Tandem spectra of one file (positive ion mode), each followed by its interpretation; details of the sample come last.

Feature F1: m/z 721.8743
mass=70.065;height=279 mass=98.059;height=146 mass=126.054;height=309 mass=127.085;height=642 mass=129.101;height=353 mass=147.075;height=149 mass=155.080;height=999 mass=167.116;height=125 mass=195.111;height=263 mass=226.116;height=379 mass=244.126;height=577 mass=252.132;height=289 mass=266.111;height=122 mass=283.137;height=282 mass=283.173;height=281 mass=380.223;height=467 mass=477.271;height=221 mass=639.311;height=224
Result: Low-mass fragments fit 70.065 C4H8N+. Possible markers: 70.065 (proline immonium). Retention 2.8 min.

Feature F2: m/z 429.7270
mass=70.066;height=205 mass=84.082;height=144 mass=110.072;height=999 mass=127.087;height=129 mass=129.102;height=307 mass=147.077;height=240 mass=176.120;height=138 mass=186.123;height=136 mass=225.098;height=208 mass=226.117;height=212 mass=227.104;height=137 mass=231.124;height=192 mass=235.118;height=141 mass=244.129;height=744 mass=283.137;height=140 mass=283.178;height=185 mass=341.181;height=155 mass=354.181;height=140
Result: Low-mass fragments fit 84.082 C5H10N+, 70.066 C4H8N+. Possible markers: 70.066 (proline immonium). Retention 2.4 min.

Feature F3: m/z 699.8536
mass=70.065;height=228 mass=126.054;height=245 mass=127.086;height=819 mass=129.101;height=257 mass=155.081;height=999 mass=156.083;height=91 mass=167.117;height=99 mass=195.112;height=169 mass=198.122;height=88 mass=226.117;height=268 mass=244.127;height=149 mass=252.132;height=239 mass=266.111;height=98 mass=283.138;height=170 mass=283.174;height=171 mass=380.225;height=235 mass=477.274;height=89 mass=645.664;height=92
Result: Low-mass fragments fit 70.065 C4H8N+. Possible markers: 70.065 (proline immonium). Retention 2.7 min.

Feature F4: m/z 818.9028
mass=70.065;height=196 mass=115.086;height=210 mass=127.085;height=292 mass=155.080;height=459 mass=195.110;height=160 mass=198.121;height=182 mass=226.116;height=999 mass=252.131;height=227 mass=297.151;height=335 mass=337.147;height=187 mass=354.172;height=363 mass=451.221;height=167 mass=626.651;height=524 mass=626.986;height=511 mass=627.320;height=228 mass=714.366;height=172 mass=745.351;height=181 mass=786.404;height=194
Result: Low-mass fragments fit 70.065 C4H8N+. Possible markers: 70.065 (proline immonium). Retention 3.0 min.

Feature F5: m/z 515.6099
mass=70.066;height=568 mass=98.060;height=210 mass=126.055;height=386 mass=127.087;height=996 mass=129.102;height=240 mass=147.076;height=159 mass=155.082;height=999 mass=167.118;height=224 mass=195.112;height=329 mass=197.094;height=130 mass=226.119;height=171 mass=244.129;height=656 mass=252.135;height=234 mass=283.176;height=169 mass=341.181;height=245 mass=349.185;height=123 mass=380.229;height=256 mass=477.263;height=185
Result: Low-mass fragments fit 147.076 C5H11N2O3+, 70.066 C4H8N+. Possible markers: 70.066 (proline immonium). Retention 2.9 min.

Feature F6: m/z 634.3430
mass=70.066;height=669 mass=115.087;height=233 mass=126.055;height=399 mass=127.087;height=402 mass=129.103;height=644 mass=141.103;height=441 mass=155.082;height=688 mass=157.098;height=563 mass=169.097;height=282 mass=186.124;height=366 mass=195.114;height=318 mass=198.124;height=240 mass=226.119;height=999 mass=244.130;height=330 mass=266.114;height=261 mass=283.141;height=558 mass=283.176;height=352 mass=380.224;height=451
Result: Low-mass fragments fit 115.087 C5H11N2O+, 70.066 C4H8N+. Possible markers: 70.066 (proline immonium). Retention 2.9 min.

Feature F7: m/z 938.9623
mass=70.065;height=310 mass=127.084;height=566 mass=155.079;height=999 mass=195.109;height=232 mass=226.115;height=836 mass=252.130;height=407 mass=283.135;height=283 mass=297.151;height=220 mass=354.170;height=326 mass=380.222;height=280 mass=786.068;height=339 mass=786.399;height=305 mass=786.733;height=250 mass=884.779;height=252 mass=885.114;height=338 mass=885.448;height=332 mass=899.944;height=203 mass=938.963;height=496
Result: Low-mass fragments fit 70.065 C4H8N+. Possible markers: 70.065 (proline immonium). Retention 3.0 min.

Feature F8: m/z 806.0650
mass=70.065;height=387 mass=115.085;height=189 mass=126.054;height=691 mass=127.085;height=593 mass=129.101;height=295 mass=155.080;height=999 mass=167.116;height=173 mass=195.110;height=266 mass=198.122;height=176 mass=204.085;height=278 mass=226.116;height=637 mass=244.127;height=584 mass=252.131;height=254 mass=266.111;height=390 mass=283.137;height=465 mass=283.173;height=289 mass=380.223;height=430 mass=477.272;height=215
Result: Low-mass fragments fit 70.065 C4H8N+. Possible markers: 70.065 (proline immonium). Retention 2.8 min.

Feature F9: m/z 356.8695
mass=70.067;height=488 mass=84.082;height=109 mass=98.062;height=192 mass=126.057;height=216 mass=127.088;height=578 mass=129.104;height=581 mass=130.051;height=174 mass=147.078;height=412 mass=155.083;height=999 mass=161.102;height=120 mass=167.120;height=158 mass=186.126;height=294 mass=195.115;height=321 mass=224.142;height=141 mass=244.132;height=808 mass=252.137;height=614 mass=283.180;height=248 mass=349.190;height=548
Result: Low-mass fragments fit 129.104 C6H13N2O+, 127.088 C6H11N2O+, 126.057 C6H8NO2+, 98.062 C5H8NO+. Retention 2.6 min.

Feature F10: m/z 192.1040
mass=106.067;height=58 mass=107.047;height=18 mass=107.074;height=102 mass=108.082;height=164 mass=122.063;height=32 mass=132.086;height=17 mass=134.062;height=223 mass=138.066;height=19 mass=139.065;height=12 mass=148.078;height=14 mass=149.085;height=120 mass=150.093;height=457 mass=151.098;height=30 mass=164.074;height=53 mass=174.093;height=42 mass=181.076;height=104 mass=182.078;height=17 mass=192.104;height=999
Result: Mass differences fit C2H4 to 164.074, C2H2O to 150.093. Low-mass fragments fit 108.082 C7H10N+. Retention 2.9 min.

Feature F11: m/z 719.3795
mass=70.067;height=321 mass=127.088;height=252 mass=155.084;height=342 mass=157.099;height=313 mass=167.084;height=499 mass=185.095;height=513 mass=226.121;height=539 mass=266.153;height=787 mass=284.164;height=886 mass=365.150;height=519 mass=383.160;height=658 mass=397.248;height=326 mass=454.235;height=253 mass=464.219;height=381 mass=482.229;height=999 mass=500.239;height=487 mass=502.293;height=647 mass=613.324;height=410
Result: Low-mass fragments fit 127.088 C6H11N2O+. Retention 2.9 min.

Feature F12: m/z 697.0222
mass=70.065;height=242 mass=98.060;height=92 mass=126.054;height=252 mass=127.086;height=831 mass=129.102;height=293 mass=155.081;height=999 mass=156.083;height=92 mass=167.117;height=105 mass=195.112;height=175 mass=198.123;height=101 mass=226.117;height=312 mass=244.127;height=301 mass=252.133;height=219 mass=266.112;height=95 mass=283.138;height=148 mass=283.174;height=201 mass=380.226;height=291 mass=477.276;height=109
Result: Low-mass fragments fit 70.065 C4H8N+. Possible markers: 70.065 (proline immonium). Retention 2.7 min.

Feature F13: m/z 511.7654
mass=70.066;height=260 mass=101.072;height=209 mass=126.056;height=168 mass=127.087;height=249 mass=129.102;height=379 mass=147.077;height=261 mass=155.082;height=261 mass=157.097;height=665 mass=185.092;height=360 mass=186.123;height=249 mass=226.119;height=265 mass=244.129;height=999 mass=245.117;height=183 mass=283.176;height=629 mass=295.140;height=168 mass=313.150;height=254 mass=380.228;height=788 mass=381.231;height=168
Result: Low-mass fragments fit 101.072 C4H9N2O+, 70.066 C4H8N+. Possible markers: 70.066 (proline immonium). Retention 2.4 min.

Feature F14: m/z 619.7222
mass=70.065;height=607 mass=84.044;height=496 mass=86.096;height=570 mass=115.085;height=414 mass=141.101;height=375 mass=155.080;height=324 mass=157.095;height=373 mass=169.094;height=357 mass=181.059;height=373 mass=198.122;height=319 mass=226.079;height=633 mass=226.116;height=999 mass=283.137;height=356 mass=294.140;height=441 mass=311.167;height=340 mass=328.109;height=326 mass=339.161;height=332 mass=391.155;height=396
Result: Low-mass fragments fit 86.096 C5H12N+, 70.065 C4H8N+. Possible markers: 86.096 (leucine or isoleucine immonium), 70.065 (proline immonium). Retention 3.0 min.

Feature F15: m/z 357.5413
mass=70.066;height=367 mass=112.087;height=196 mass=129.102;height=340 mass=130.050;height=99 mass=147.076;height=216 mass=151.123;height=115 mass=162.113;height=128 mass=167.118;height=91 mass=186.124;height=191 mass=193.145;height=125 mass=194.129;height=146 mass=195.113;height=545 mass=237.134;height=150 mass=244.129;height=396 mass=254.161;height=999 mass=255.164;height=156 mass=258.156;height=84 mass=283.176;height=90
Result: Low-mass fragments fit 130.050 C5H8NO3+, 70.066 C4H8N+. Possible markers: 70.066 (proline immonium). Retention 2.4 min.

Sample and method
Source: Homo sapiens
Acquired on: maXis
Study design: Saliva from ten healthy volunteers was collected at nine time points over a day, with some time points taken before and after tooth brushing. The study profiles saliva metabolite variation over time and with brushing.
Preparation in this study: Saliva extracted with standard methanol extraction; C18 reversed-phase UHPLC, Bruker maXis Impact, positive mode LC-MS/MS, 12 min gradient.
Sample metadata: material: saliva; extract: methanol; time: time point 7
Study: SEED - Saliva Metabolomics
